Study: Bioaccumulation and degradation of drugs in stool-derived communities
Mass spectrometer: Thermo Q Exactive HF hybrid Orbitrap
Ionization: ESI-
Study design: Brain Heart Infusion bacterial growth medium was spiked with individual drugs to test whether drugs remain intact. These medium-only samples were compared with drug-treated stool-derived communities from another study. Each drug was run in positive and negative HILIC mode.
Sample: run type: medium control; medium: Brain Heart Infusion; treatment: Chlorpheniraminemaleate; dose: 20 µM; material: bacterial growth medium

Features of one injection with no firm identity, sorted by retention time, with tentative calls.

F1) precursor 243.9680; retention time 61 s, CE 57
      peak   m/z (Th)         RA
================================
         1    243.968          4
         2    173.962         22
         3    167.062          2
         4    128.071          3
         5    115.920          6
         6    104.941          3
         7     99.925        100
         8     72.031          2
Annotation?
Likely inorganic or metal-containing ion. Confidence 0.80.

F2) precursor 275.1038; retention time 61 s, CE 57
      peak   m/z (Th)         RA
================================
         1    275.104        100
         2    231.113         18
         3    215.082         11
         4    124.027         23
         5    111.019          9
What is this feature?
Tentative composition C14H15N2O4-. This scan alone may not settle the call. Confidence 0.76.
Peak assignments: 111.019 = C4H3N2O2- | 215.082 = C12H11N2O2- | 231.113 = C13H15N2O2- | 275.104 = C14H15N2O4- precursor

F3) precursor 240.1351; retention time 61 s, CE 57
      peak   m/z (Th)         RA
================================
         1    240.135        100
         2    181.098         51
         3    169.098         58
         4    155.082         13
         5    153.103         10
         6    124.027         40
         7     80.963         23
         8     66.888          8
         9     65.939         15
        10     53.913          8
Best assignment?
[M-H]- of C11H19N3O3; a weak lead is CC(C)CC1NC(=O)C(CCC(N)=O)NC1=O or something close to it. Class: Carboxylic acids and derivatives. Confidence 0.51.
Peak assignments: 153.103 = C8H13N2O- | 155.082 = C7H11N2O2- | 169.098 = C8H13N2O2- | 181.098 = C9H13N2O2- | 240.135 = C11H18N3O3- precursor
Candidates for C11H19N3O3 [M-H]-, with the chance of each: CC(C)CC1NC(=O)C(CCC(N)=O)NC1=O, p=0.51 | 3-(5-butan-2-yl-3,6-dioxopiperazin-2-yl)propanamide, CCC(C)C1NC(=O)C(CCC(N)=O)NC1=O (in silico), p=0.03 | something else, p=0.46

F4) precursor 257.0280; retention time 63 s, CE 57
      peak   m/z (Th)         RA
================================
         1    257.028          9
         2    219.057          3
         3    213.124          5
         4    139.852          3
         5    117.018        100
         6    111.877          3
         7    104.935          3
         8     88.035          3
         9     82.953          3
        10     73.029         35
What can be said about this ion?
Tentative composition C10H9O8-. Confidence 0.71.
Peak assignments: 73.029 = C3H5O2- | 117.018 = C4H5O4- | 257.028 = C10H9O8- precursor

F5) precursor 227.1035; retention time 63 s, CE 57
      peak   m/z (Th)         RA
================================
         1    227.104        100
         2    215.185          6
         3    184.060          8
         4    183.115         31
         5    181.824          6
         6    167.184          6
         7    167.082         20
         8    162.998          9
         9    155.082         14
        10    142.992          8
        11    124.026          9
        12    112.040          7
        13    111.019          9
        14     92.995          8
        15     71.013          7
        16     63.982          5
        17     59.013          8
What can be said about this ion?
The ion is C10H15N2O4-. Confidence 0.97.
Peak assignments: 59.013 = C2H3O2- | 71.013 = C3H3O2- | 111.019 = C4H3N2O2- | 112.040 = C5H6NO2- | 155.082 = C7H11N2O2- | 167.082 = C8H11N2O2- | 184.060 = C8H10NO4- | 227.104 = C10H15N2O4- precursor

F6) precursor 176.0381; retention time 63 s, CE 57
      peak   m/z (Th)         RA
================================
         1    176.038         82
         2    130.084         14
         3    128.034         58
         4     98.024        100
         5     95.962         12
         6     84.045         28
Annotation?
[M-H]- of C6H11NO3S, probably N-formyl-l-methionine, CSCCC(NC=O)C(=O)O. Class: Carboxylic acids and derivatives. Confidence 0.74.
Peak assignments: 84.045 = C4H6NO- | 98.024 = C4H4NO2- | 128.034 = C5H6NO3- | 176.038 = C6H10NO3S- precursor
Candidates for C6H11NO3S [M-H]-, with the chance of each: N-formyl-l-methionine, CSCCC(NC=O)C(=O)O, p=0.74 | something else, p=0.26

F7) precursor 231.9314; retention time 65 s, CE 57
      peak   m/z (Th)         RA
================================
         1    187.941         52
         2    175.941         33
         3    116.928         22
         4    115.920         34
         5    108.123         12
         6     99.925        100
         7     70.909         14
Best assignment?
Likely inorganic or metal-containing ion. Confidence 0.80.

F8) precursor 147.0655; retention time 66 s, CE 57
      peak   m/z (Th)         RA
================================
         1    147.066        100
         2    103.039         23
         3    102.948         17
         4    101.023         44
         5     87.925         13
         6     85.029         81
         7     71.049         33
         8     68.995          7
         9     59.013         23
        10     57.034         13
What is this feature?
Tentative composition C6H11O4-. Confidence 0.88.
Peak assignments: 57.034 = C3H5O- | 59.013 = C2H3O2- | 71.049 = C4H7O- | 85.029 = C4H5O2- | 101.023 = C4H5O3- | 103.039 = C4H7O3- | 147.066 = C6H11O4- precursor

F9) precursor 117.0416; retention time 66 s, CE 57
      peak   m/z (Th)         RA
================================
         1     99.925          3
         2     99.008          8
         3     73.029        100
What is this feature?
Tentative composition C2H5N4O2-. This scan alone may not settle the call. Confidence 0.74. The spectrum may be mixed.
Candidates for C2H6N4O2 [M-H]-, with the chance of each: Biurea, NC(=O)NNC(N)=O, p=0.18 | something else, p=0.82

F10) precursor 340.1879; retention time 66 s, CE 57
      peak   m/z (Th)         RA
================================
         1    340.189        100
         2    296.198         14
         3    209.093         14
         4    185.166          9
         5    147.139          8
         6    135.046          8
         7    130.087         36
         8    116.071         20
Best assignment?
Likely formula C16H27N3O5 ([M-H]-, ion C16H26N3O5-). This scan alone may not settle the call. Confidence 0.91.
Peak assignments: 116.071 = C5H10NO2- | 130.087 = C6H12NO2- | 147.139 = C8H19O2- | 185.166 = C10H21N2O- | 209.093 = C10H13N2O3- | 296.198 = C15H26N3O3- | 340.189 = C16H26N3O5- precursor

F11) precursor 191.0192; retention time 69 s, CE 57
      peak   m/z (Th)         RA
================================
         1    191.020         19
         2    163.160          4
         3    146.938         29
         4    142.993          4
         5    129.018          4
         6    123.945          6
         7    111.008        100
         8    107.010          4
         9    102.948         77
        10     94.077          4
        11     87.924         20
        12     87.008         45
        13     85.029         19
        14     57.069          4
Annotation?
[M-H]- of C6H8O7, probably Citric acid, O=C(O)CC(O)(CC(=O)O)C(=O)O. Confidence 0.87.
Peak assignments: 85.029 = C4H5O2- | 87.008 = C3H3O3- | 111.008 = C5H3O3- | 129.018 = C5H5O4- | 191.020 = C6H7O7- precursor
Candidates for C6H8O7 [M-H]-, with the chance of each: Citric acid, O=C(O)CC(O)(CC(=O)O)C(=O)O, p=0.87 | something else, p=0.13

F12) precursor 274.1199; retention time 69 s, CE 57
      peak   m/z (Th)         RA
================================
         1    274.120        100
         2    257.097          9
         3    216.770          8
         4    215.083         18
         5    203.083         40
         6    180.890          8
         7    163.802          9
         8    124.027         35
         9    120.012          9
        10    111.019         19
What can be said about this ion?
[M-H]- of C14H17N3O3; a weak lead is Cyclo(S-Phe-S-Gln), NC(=O)CCC1NC(=O)C(Cc2ccccc2)NC1=O or something close to it. Class: Carboxylic acids and derivatives. Confidence 0.68.
Peak assignments: 111.019 = C4H3N2O2- | 203.083 = C11H11N2O2- | 215.083 = C12H11N2O2- | 274.120 = C14H16N3O3- precursor
Candidates for C14H17N3O3 [M-H]-, with the chance of each: Cyclo(S-Phe-S-Gln), NC(=O)CCC1NC(=O)C(Cc2ccccc2)NC1=O, p=0.68 | something else, p=0.32

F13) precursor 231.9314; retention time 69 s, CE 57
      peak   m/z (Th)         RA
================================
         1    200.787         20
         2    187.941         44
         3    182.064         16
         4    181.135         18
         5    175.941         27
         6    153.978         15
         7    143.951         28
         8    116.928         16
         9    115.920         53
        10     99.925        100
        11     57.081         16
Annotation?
Likely inorganic or metal-containing ion. Confidence 0.80.

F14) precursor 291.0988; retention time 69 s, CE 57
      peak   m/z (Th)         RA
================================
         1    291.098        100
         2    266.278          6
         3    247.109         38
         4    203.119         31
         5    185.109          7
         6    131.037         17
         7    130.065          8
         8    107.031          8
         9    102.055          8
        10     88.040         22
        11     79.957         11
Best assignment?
Losses from the precursor: CO2 to 247.109.

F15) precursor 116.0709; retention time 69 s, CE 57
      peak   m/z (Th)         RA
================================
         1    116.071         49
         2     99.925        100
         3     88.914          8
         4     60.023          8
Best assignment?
Tentative composition C5H10NO2-. Possibly formed in the source. The spectrum may be mixed.

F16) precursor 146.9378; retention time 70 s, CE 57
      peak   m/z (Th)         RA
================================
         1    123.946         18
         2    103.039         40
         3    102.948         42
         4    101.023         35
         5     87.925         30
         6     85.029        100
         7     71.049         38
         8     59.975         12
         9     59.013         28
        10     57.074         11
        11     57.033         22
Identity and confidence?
Losses from the precursor: CO2 to 102.948. The spectrum may be mixed.
